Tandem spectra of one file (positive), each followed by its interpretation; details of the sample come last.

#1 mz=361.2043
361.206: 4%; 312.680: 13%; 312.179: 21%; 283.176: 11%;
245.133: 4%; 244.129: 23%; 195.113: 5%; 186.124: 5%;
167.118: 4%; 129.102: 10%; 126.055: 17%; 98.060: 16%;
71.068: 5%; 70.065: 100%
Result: Small ions: 129.102 C6H13N2O+, 126.055 C6H8NO2+, 98.060 C5H8NO+, 70.065 C4H8N+. Possible markers: 70.065 (proline immonium). No formula scored well. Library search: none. RT = 7.1 min

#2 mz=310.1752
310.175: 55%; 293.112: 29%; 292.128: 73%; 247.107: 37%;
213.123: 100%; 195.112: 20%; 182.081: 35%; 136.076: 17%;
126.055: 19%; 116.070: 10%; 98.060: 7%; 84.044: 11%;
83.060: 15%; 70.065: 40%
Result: [M+H]+ of C15H23N3O4; a weak lead is Pro-Pro-Pro, O=C(O)C1CCCN1C(=O)C1CCCN1C(=O)C1CCCN1 or something close to it. Class: Polypeptides. RT = 7.2 min.
Candidates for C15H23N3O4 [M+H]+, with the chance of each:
- Pro-Pro-Pro, O=C(O)C1CCCN1C(=O)C1CCCN1C(=O)C1CCCN1, p=0.67
- none of these, p=0.33
Peak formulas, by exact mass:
- 70.065: C4H8N+
- 83.060: C4H7N2+
- 84.044: C4H6NO+
- 98.060: C5H8NO+
- 116.070: C5H10NO2+
- 126.055: C6H8NO2+
- 136.076: C8H10NO+
- 182.081: C9H12NO3+
- 195.112: C10H15N2O2+
- 213.123: C10H17N2O3+ (loss of C5H7NO)
- 247.107: C13H15N2O3+ (loss of C2H9NO)
- 310.175: C15H24N3O4+ precursor

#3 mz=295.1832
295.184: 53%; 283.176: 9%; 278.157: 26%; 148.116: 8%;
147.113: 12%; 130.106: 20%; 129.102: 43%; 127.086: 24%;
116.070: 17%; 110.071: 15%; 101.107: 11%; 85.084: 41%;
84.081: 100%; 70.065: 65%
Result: Mass differences fit NH3 to 278.157. Tentative formulas, best first: C16H27N2OS+, score 0.92. Top candidate: [M+H]+ of C16H26N2OS. Assuming C16H27N2OS+: peaks explained: 278.157 C16H24NOS+, 148.116 C7H18NS+, 129.102 C6H13N2O+, 127.086 C6H11N2O+, 101.107 C5H13N2+, 84.081 C5H10N+, 70.065 C4H8N+. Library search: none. RT = 7.1 min

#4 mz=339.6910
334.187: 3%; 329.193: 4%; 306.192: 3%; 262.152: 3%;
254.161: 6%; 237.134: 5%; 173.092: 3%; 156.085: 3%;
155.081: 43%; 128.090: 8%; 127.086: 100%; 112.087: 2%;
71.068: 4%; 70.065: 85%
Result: Small ions: 127.086 C6H11N2O+, 70.065 C4H8N+. Possible markers: 70.065 (proline immonium). No formula scored well. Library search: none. RT = 7.1 min

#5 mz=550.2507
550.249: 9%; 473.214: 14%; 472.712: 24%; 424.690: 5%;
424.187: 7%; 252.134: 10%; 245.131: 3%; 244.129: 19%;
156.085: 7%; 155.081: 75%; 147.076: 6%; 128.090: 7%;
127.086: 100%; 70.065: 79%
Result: Small ions: 155.081 C7H11N2O2+, 147.076 C5H11N2O3+, 127.086 C6H11N2O+, 70.065 C4H8N+. Possible markers: 70.065 (proline immonium). No formula scored well. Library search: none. RT = 7.1 min

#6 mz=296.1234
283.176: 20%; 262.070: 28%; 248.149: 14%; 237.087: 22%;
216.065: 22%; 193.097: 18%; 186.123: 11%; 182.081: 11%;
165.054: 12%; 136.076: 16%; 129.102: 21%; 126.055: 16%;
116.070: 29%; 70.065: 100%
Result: [M+H]+ of C13H17N3O5; a weak lead is Asparaginyl-Tyrosine, NC(=O)CC(N)C(=O)NC(Cc1ccc(O)cc1)C(=O)O or something close to it. Class: Carboxylic acids and derivatives. RT = 7.1 min.
Candidates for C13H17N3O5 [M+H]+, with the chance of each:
- Asparaginyl-Tyrosine, NC(=O)CC(N)C(=O)NC(Cc1ccc(O)cc1)C(=O)O, p=0.67
- none of these, p=0.33
Peak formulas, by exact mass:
- 70.065: C4H8N+
- 116.070: C5H10NO2+
- 126.055: C6H8NO2+
- 129.102: C6H13N2O+
- 136.076: C8H10NO+
- 165.054: C9H9O3+
- 182.081: C9H12NO3+
- 193.097: C10H13N2O2+
- 216.065: C12H10NO3+ (loss of CH8N2O2)
- 237.087: C11H13N2O4+ (loss of C2H5NO)

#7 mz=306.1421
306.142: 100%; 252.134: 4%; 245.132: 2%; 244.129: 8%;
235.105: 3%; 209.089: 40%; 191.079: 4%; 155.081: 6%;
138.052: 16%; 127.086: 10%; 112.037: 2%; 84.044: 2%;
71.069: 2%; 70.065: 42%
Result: [M+Na]+ of C13H21N3O4; a weak lead is Ala-Pro-Pro, CC(N)C(=O)N1CCCC1C(=O)N1CCCC1C(=O)O or something close to it. RT = 7.1 min.
Candidates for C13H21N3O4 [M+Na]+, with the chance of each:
- Ala-Pro-Pro, CC(N)C(=O)N1CCCC1C(=O)N1CCCC1C(=O)O, p=0.56
- Pro-Ala-Pro, CC(NC(=O)C1CCCN1)C(=O)N1CCCC1C(=O)O, p=0.04
- none of these, p=0.40
Peak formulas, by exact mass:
- 70.065: C4H8N+
- 84.044: C4H6NO+
- 112.037: C3H7NNaO2+
- 127.086: C6H11N2O+
- 138.052: C5H9NNaO2+
- 155.081: C7H11N2O2+
- 191.079: C8H12N2NaO2+
- 209.089: C8H14N2NaO3+ (loss of C5H7NO)
- 235.105: C10H16N2NaO3+ (loss of C3H5NO)
- 244.129: C10H18N3O4+ (loss of C3H3Na)
- 252.134: C12H18N3O3+ (loss of CH3NaO)
- 306.142: C13H21N3NaO4+ precursor

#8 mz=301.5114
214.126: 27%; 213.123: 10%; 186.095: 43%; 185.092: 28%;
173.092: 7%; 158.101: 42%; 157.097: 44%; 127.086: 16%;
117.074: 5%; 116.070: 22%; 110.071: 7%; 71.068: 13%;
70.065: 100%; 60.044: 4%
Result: Small ions: 70.065 C4H8N+. Possible markers: 70.065 (proline immonium). No formula scored well. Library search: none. RT = 7.1 min

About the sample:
Species: Homo sapiens
Method: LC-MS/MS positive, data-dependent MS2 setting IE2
Material: saliva
Study: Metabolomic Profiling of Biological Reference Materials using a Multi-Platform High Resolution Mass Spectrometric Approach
Keywords: Metabolomics, Biofluid
